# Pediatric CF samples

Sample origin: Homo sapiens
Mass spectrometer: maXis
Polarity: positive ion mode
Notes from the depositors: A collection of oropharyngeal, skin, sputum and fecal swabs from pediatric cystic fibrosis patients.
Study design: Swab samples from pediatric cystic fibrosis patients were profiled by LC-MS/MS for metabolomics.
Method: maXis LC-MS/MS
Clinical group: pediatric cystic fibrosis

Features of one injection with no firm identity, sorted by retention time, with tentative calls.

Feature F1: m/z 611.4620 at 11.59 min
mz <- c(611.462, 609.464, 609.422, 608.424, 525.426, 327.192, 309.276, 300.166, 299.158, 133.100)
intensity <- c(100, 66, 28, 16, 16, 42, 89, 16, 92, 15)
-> Tentative composition C37H64NaO5+. This ion alone may not settle the call.

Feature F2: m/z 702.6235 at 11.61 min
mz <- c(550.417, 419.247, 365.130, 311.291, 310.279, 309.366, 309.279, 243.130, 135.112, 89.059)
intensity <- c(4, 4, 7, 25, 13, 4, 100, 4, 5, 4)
assignment <- c(NA, NA, NA, NA, NA, NA, "C20H37O2+", NA, NA, NA)
-> Tentative composition C41H84NO7+.

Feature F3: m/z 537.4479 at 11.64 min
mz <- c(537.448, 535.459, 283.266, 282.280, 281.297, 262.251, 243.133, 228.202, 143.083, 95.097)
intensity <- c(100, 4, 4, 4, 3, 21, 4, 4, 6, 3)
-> The ion is C31H62NaO5+. This ion alone may not settle the call.

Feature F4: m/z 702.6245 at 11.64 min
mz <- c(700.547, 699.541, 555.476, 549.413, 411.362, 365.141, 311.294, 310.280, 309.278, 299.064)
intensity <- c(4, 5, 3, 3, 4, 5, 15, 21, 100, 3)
assignment <- c(NA, NA, NA, NA, NA, NA, "C20H39O2+", NA, "C20H37O2+", NA)
-> Tentative composition C41H84NO7+.

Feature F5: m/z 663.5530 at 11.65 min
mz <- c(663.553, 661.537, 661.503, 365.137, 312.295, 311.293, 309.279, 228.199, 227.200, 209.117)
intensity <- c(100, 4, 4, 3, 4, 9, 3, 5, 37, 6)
assignment <- c("precursor", NA, NA, NA, NA, "C20H39O2+", "C20H37O2+", NA, "C14H27O2+", "C12H17O3+")
-> Tentative composition C41H75O6+.

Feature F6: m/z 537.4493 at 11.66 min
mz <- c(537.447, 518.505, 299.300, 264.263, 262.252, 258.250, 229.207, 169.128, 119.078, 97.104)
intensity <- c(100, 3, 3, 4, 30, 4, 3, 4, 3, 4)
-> Tentative composition C31H62NaO5+. This ion alone may not settle the call.

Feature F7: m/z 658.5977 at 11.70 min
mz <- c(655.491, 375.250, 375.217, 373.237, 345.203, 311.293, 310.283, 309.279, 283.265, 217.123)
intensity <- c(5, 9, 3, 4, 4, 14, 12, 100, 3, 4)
assignment <- c(NA, NA, NA, NA, NA, "C20H39O2+", NA, "C20H37O2+", NA, NA)
-> Tentative composition C39H80NO6+.
Candidates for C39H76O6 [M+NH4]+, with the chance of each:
- CCCCCCCCC=CCCCCCCCC(=O)OCCOCCOCCOCCOCCCCCCCCCCCCC (in silico): 15%
- none of these: 85%

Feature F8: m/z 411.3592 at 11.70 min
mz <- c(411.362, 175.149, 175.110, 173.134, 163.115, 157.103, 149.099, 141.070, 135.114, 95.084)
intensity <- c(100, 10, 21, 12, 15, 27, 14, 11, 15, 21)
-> The ion is C29H47O+. A better scan would help confirm this.

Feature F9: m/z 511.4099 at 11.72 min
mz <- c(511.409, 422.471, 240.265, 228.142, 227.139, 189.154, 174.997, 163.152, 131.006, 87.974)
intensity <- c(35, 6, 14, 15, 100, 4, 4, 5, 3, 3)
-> Ranked ion formulas (unconfirmed): C29H55N2O5+ 0.09.

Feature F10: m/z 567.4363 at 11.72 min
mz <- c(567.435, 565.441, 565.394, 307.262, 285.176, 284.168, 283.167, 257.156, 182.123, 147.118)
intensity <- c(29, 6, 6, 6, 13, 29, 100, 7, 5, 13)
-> Tentative composition C37H59O4+. A better scan would help confirm this.

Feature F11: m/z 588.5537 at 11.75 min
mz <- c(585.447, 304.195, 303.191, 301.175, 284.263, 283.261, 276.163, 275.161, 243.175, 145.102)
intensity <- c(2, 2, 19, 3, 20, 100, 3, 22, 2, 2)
assignment <- c(NA, NA, NA, NA, NA, "C18H35O2+", NA, NA, NA, NA)
-> [M+NH4]+ of C35H70O5; a weak lead is 2-[2-(2-tridecoxyethoxy)ethoxy]ethyl hexadecanoate, CCCCCCCCCCCCCCCC(=O)OCCOCCOCCOCCCCCCCCCCCCC or something close to it.
Candidates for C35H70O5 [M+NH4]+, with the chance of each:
- 2-[2-(2-tridecoxyethoxy)ethoxy]ethyl hexadecanoate, CCCCCCCCCCCCCCCC(=O)OCCOCCOCCOCCCCCCCCCCCCC: 51%
- none of these: 49%

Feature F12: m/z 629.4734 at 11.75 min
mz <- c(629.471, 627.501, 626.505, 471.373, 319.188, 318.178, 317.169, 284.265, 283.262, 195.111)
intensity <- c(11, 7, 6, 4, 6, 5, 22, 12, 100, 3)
assignment <- c("precursor", NA, NA, NA, "C19H27O4+", NA, NA, NA, "C18H35O2+", NA)
-> Tentative composition C39H65O6+. A better scan would help confirm this.

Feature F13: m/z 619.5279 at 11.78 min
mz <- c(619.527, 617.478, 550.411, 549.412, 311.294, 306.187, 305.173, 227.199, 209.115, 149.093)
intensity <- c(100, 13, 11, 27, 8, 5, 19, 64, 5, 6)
assignment <- c("precursor", NA, NA, NA, "C20H39O2+", NA, "C18H25O4+", "C14H27O2+", NA, NA)
-> Tentative composition C39H71O5+.

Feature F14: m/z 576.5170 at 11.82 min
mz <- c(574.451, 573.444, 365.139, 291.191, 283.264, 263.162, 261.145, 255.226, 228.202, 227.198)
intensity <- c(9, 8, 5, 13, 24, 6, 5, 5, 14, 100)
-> Tentative composition C33H70NO6+. A better scan would help confirm this.

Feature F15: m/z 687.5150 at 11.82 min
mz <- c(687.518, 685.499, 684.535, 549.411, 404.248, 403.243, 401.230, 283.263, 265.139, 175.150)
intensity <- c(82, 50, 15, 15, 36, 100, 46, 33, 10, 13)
assignment <- c("precursor", NA, NA, NA, NA, "C22H36NaO5+", "C22H34NaO5+", "C18H35O2+", "C13H22NaO4+", NA)
-> Tentative composition C40H72NaO7+. This ion alone may not settle the call.

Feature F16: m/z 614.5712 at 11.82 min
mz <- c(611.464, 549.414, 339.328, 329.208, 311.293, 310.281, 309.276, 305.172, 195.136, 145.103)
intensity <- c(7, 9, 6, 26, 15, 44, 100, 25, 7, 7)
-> Tentative composition C37H76NO5+. A better scan would help confirm this.

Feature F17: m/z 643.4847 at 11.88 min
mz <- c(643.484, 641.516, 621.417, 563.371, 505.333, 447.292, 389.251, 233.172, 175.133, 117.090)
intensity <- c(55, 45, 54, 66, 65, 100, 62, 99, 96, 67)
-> No annotation.

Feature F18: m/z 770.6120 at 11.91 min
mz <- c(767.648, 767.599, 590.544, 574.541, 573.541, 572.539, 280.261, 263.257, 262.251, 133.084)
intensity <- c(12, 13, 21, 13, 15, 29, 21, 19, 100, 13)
assignment <- c(NA, NA, NA, "C34H72NO5+", "C35H73O5+", "C38H70NO2+", NA, NA, "C18H32N+", NA)
-> Ion C44H84NO9+, likely [M+H]+ of C44H83NO9; structure open. Class: Sphingolipids.

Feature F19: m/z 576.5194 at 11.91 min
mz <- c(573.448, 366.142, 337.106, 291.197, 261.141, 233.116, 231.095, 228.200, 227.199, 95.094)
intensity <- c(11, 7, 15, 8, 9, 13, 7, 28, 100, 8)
assignment <- c(NA, NA, NA, NA, NA, NA, NA, NA, "C14H27O2+", NA)
-> Ion C33H70NO6+, likely [M+NH4]+ of C33H66O6; structure open. Class: Fatty Acyls. A better scan would help confirm this.
Candidates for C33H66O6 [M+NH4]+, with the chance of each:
- 2-[2-[2-(2-tridecoxyethoxy)ethoxy]ethoxy]ethyl dodecanoate, CCCCCCCCCCCCCOCCOCCOCCOCCOC(=O)CCCCCCCCCCC: 41%
- none of these: 59%

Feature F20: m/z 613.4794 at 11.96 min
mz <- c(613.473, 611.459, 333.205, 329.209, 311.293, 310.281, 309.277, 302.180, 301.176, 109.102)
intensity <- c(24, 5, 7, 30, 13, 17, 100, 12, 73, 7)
assignment <- c(NA, NA, "C20H29O4+", "C21H29O3+", "C20H39O2+", NA, "C20H37O2+", NA, NA, NA)
-> Tentative composition C39H65O5+. A better scan would help confirm this.

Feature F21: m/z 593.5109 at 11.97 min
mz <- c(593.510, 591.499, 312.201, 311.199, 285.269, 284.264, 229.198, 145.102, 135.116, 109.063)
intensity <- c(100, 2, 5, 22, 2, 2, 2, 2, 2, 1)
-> Tentative composition C37H69O5+. A better scan would help confirm this.

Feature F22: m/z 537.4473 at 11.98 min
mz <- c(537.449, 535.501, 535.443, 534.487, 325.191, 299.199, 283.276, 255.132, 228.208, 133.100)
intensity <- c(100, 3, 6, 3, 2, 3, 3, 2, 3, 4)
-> Tentative composition C31H62NaO5+. This ion alone may not settle the call.

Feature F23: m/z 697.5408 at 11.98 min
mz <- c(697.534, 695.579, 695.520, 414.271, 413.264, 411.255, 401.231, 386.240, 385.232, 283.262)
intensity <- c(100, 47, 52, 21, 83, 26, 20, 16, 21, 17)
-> Tentative composition C44H73O6+. A better scan would help confirm this.

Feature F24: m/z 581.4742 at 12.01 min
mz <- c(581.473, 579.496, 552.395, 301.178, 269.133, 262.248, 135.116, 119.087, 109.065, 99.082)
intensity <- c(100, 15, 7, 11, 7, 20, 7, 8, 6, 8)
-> Tentative composition C33H66NaO6+. This ion alone may not settle the call.

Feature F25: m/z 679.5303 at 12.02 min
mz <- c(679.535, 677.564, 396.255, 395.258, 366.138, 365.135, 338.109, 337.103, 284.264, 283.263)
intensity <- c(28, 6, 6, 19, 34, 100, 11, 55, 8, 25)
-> Tentative composition C44H71O5+. This ion alone may not settle the call.

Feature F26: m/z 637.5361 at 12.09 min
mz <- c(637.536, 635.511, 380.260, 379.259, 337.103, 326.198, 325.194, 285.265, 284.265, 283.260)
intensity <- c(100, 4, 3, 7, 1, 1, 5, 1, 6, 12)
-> Tentative composition C39H73O6+. A better scan would help confirm this.

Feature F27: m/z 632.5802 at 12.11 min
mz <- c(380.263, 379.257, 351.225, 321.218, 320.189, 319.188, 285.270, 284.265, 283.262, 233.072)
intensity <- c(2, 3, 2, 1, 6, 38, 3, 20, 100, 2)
assignment <- c(NA, NA, NA, NA, NA, NA, NA, NA, "C18H35O2+", NA)
-> [M+NH4]+ of C37H74O6; a weak lead is CCCCCCCCCCCCCCCC(=O)OCCOCCOCCOCCOCCCCCCCCCCCCC or something close to it. Class: Fatty Acyls.
Candidates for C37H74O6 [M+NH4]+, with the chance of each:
- CCCCCCCCCCCCCCCC(=O)OCCOCCOCCOCCOCCCCCCCCCCCCC: 39%
- none of these: 61%

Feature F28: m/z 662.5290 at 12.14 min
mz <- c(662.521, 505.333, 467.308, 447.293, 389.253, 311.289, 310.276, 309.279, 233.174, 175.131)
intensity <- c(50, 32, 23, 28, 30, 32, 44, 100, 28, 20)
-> Not annotated.

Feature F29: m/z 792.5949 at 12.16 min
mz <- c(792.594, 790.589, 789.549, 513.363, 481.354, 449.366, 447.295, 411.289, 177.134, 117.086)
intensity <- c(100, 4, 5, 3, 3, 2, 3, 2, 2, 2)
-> The ion is C44H83NNaO9+. This ion alone may not settle the call.

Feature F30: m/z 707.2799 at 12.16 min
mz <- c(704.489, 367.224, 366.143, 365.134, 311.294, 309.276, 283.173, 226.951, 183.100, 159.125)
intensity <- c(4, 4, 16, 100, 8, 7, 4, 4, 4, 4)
assignment <- c(NA, NA, "C20H23NaO5+•", "C20H22NaO5+", NA, NA, NA, NA, "C8H16NaO3+", NA)
-> Tentative composition C40H44NaO10+.

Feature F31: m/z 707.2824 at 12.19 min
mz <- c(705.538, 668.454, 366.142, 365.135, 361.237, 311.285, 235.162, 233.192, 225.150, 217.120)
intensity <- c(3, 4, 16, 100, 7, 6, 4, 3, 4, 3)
assignment <- c(NA, NA, "C20H23NaO5+•", "C20H22NaO5+", "C22H33O4+", NA, NA, NA, NA, NA)
-> Tentative composition C40H44NaO10+. A better scan would help confirm this.

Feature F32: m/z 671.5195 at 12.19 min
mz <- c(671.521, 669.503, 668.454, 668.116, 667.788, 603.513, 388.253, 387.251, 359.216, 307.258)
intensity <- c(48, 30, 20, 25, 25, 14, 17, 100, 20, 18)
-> Unknown.

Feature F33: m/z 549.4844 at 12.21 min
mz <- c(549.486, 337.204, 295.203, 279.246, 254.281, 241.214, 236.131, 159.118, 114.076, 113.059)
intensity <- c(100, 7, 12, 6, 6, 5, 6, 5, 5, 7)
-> Tentative composition C33H66NaO4+. This ion alone may not settle the call.

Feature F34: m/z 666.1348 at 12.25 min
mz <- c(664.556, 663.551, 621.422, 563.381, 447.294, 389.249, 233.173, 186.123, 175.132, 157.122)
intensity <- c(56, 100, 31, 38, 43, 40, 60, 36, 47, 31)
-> Low-mass fragments fit 157.122 C9H17O2+.
